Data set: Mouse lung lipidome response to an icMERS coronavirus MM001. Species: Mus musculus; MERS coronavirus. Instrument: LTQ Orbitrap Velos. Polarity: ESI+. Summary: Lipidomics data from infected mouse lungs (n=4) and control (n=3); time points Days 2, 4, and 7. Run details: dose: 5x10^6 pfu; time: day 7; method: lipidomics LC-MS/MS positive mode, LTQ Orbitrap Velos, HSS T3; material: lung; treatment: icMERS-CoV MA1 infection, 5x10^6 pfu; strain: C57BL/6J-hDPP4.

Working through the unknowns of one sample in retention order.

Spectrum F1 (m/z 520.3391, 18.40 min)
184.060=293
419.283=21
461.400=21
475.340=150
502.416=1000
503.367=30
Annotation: Ion formula probably C26H51NO7P+. Much of the strong signal is not assigned to this ion.

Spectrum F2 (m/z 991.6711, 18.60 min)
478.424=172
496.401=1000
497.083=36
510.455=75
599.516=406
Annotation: Ion formula probably C48H101N2O14P2+.

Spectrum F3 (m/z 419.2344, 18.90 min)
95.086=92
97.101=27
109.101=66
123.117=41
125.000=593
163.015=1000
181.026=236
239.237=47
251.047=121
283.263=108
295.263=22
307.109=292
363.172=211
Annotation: Precursor loses C4H8 to 363.172. Low-mass fragments fit 109.101 C8H13+, 95.086 C7H11+.

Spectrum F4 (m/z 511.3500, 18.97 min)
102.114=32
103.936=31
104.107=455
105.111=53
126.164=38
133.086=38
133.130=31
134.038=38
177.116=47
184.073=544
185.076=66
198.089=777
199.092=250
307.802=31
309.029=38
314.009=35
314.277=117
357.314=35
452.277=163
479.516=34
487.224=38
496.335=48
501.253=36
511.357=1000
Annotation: Precursor loses C3H9N to 452.277. Low-mass fragments fit 104.107 C5H14NO+. Commonly read as 104.107 (choline), though other structures fit.

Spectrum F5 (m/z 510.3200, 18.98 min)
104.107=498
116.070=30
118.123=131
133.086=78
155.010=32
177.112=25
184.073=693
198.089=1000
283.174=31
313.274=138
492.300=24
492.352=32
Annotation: Tentatively the lipid PC 16:0 (C24H48NO8P, [M+H]+).

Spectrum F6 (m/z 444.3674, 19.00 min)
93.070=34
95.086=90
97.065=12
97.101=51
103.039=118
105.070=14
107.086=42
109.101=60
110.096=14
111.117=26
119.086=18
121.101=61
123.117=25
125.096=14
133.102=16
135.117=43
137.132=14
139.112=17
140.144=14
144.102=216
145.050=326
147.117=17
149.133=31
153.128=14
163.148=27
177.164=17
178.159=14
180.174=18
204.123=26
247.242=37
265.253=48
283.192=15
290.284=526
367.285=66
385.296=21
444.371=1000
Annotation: Ion formula probably C25H50NO5+.

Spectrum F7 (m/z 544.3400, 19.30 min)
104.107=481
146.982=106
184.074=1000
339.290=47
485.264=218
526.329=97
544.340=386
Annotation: Likely the lipid LPC 20:4 (C28H50NO7P, [M+H]+).

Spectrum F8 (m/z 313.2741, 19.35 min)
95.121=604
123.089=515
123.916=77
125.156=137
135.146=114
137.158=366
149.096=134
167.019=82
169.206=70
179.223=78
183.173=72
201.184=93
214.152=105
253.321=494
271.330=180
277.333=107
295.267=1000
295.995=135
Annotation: Composition C19H37O3+; not identified further. A better scan would help confirm this. Much of the strong signal is not assigned to this ion.

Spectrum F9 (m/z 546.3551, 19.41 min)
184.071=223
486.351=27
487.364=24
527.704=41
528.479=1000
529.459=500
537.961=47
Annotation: Composition C28H53NO7P+; not identified further. A better scan would help confirm this. Much of the strong signal is not assigned to this ion.

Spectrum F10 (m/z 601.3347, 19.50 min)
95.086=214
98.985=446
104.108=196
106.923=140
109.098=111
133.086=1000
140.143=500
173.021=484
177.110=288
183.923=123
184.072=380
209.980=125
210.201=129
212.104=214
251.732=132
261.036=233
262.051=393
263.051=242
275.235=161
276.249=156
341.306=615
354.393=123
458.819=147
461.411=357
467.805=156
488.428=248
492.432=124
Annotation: Low-mass fragments fit 140.143 C9H18N+, 104.108 C5H14NO+, 95.086 C7H11+. Commonly read as 104.108 (choline), though other structures fit.

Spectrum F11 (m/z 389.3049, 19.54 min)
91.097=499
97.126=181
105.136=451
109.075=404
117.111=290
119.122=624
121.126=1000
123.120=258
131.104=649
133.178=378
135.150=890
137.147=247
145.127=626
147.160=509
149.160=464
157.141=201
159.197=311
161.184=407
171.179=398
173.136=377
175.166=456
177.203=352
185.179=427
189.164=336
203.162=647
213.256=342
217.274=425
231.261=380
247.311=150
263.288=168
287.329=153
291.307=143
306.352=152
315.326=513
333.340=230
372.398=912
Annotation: Composition C25H41O3+; not identified further. A better scan would help confirm this. Much of the strong signal is not assigned to this ion.

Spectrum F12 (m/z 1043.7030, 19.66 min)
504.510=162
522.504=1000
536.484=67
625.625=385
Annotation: Composition C52H105N2O14P2+; not identified further. A better scan would help confirm this. Much of the strong signal is not assigned to this ion.

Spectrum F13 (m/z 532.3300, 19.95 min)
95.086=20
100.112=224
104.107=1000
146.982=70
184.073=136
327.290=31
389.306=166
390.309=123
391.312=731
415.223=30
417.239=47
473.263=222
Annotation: Precursor loses C2H8NO4P to 391.312. Low-mass fragments fit 104.107 C5H14NO+, 100.112 C6H14N+. Commonly read as 104.107 (choline), though other structures fit.

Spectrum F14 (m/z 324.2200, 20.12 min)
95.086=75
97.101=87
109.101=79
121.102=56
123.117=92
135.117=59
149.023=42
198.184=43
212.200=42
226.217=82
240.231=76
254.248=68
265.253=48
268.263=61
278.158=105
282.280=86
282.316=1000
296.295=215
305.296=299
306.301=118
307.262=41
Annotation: Low-mass fragments fit 135.117 C10H15+, 123.117 C9H15+, 109.101 C8H13+, 97.101 C7H13+, 95.086 C7H11+.

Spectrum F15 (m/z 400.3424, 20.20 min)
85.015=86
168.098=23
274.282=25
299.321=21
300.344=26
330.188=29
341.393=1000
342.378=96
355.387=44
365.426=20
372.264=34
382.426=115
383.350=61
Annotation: Ion formula probably C23H46NO4+.

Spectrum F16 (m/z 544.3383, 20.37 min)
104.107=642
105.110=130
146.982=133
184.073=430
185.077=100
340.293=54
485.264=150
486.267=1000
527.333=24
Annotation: Composition C26H52NNaO7P+; not identified further. Class: Glycerophospholipids.
